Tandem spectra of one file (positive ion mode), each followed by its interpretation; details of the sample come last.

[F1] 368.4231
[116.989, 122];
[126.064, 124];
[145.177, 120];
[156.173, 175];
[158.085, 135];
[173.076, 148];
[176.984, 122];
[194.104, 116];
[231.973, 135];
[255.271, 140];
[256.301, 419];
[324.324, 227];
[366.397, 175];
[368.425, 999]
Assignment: Ion C25H54N+, likely [M]+ of C25H54N; structure open. Some main peaks are unassigned, so the spectrum may be mixed. Observed at 498 s.

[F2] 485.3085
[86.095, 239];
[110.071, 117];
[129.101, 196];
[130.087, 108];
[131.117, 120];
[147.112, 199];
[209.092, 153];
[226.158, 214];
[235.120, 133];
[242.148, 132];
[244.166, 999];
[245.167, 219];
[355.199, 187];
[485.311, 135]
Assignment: Small ions: 147.112 C6H15N2O2+, 130.087 C6H12NO2+, 86.095 C5H12N+. Often a marker: 86.095 (leucine or isoleucine immonium); isomers are possible. No confident formula. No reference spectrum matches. Observed at 31 s.

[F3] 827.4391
[157.121, 85] <C9H17O2+>;
[303.122, 98] <C17H19O5+>;
[319.263, 82] <C21H35O2+>;
[365.188, 140];
[370.262, 122];
[424.390, 84];
[425.165, 92];
[425.213, 999];
[426.216, 220];
[426.266, 99];
[427.223, 114];
[465.344, 82] <C24H49O8+>;
[823.449, 111];
[824.451, 99]
Assignment: Best ion formula, uncertain: C40H68NaO16+. A better scan would help confirm this. Estimated probability 0.78. Observed at 476 s.

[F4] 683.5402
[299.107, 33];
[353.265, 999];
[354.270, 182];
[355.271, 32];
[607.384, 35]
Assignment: Best ion formula, uncertain: C38H76NaO8+. A better scan would help confirm this. Estimated probability 0.82. Observed at 504 s.

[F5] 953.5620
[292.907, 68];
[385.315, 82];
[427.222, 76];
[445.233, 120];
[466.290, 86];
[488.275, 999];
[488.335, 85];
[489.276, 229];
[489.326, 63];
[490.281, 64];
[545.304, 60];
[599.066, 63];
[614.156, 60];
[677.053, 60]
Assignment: A weak lead: LPE 17:1, C22H44NO7P, [2M+Na]+. This ion alone may not settle the call. Estimated probability 0.54. Observed at 396 s.

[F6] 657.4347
[161.081, 98] <C7H13O4+>;
[267.122, 879] <C14H19O5+>;
[268.126, 133];
[269.133, 84] <C21H17+>;
[323.185, 999] <C18H27O5+>;
[324.188, 113];
[415.175, 322] <C23H27O7+>;
[416.180, 124];
[433.187, 209] <C23H29O8+>;
[471.240, 221] <C27H35O7+ (C12H26O lost)>;
[472.247, 97];
[490.247, 99];
[527.300, 332] <C31H43O7+ (C8H18O lost)>;
[528.299, 133]
Assignment: Tentatively CC(C)(C)c1cc(CCC(=O)OCC(CO)(CO)COC(=O)CCc2cc(C(C)(C)C)c(O)c(C(C)(C)C)c2)cc(C(C)(C)C)c1O (C39H60O8, [M+H]+). Class: Benzene and substituted derivatives. Estimated probability 0.62. Observed at 510 s.
Ranked candidates for C39H60O8 [M+H]+: CC(C)(C)c1cc(CCC(=O)OCC(CO)(CO)COC(=O)CCc2cc(C(C)(C)C)c(O)c(C(C)(C)C)c2)cc(C(C)(C)C)c1O (0.62) | CC(C)(C)c1cc(CCC(=O)OCC(C)(COC(=O)CCc2cc(C(C)(C)C)c(O)c(C(C)(C)C)c2)C(O)O)cc(C(C)(C)C)c1O (0.07) | other (0.31)

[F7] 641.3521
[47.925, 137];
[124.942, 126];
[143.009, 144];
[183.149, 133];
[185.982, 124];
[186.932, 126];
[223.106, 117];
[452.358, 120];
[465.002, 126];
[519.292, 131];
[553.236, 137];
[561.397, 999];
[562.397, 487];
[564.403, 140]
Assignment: Neutral losses: SO3 to 561.397. No confident formula. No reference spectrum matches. Observed at 426 s.

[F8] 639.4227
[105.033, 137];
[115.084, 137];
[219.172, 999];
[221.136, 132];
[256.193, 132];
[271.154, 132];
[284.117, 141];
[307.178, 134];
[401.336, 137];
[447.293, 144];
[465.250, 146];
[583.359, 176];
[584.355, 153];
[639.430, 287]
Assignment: Best ion formula, uncertain: C39H59O7+. This ion alone may not settle the call. Observed at 513 s.

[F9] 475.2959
[167.067, 96];
[174.127, 65];
[185.080, 71];
[230.160, 61];
[251.046, 999] <C12H12O4P+>;
[252.046, 254];
[291.938, 61];
[306.291, 61];
[307.107, 892] <C16H20O4P+ (C12H24 lost)>;
[308.110, 154];
[309.112, 64];
[363.171, 536] <C20H28O4P+ (C8H16 lost)>;
[364.178, 183];
[419.233, 62] <C24H36O4P+ (C4H8 lost)>
Assignment: Tentatively bis(2,4-ditert-butylphenyl) hydrogen phosphate, CC(C)(C)c1ccc(OP(=O)(O)Oc2ccc(C(C)(C)C)cc2C(C)(C)C)c(C(C)(C)C)c1 (C28H43O4P, [M+H]+). Class: Organic phosphoric acids and derivatives. Estimated probability 0.67. Observed at 503 s.
Ranked candidates for C28H43O4P [M+H]+: bis(2,4-ditert-butylphenyl) hydrogen phosphate, CC(C)(C)c1ccc(OP(=O)(O)Oc2ccc(C(C)(C)C)cc2C(C)(C)C)c(C(C)(C)C)c1 (0.67) | other (0.33)

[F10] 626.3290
[86.095, 247] <C5H12N+>;
[89.061, 148];
[116.076, 158];
[183.148, 723] <C10H19N2O+>;
[206.056, 249];
[211.145, 585] <C11H19N2O2+>;
[212.144, 234];
[229.153, 180];
[273.135, 568];
[300.192, 156];
[301.128, 999];
[302.131, 239];
[326.204, 564];
[398.181, 247] <C20H24N5O4+>
Assignment: Ion C31H44N7O7+, likely [M+H]+ of C31H43N7O7; structure open. A better scan would help confirm this. Estimated probability 0.77. Observed at 292 s.

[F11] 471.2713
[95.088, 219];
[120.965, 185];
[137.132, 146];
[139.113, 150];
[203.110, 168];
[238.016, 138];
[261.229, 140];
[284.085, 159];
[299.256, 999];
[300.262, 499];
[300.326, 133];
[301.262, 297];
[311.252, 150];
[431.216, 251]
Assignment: A weak lead: LPG 15:0, C21H43O9P, [M+H]+. Observed at 379 s.

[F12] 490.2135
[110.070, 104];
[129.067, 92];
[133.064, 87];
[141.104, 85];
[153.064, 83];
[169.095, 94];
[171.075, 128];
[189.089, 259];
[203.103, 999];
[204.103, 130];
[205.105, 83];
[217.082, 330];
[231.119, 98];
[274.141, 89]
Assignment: No confident formula. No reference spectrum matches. Observed at 39 s.

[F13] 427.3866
[84.078, 93];
[84.095, 120];
[109.098, 93];
[127.033, 92];
[148.068, 81];
[172.128, 75];
[213.116, 93];
[249.257, 76] <C18H33+ (C7H18N2O3 lost)>;
[305.954, 78];
[315.962, 78];
[324.326, 999] <C21H42NO+ (C4H9NO2 lost)>;
[325.326, 409];
[390.279, 81];
[407.225, 76]
Assignment: Ion C25H51N2O3+, likely [M+H]+ of C25H50N2O3; structure open. A better scan would help confirm this. Estimated probability 0.87. Observed at 443 s.
Ranked candidates for C25H50N2O3 [M+H]+: carboxymethyl-dimethyl-[3-(octadecanoylamino)propyl]azanium, CCCCCCCCCCCCCCCCCC(=O)NCCC[N+](C)(C)CC(=O)[O-] (0.32) | CC(C)CCCCCCCCCCCCCCC(=O)NCCC[N+](C)(C)CC(=O)[O-] (0.06) | other (0.62)

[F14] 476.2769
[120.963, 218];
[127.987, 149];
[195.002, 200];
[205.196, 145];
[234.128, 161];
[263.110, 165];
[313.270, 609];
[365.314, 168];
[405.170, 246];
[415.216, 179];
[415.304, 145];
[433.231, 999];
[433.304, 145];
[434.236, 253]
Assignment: A weak lead: LPE 16:0, C21H44NO7P, [M+Na]+. Observed at 401 s.

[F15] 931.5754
[140.071, 59] <C7H10NO2+>;
[325.273, 999];
[326.274, 387];
[448.275, 92];
[456.252, 56];
[466.293, 331];
[466.379, 62];
[467.294, 81];
[467.328, 58];
[504.276, 64];
[513.442, 62];
[541.248, 59];
[616.641, 61] <C42H82NO+>;
[650.311, 55]
Assignment: A weak lead: LPE 17:1, C22H44NO7P, [2M+H]+. This ion alone may not settle the call. Estimated probability 0.64. Observed at 390 s.

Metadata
Species named by the depositors: Homo sapiens
Mass spectrometer: maXis
Preparation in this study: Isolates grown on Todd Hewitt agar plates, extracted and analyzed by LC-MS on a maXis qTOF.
Medium: Todd Hewitt agar
Material: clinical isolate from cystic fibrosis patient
Project: CF Strains Todd Hewitt Agar
Repository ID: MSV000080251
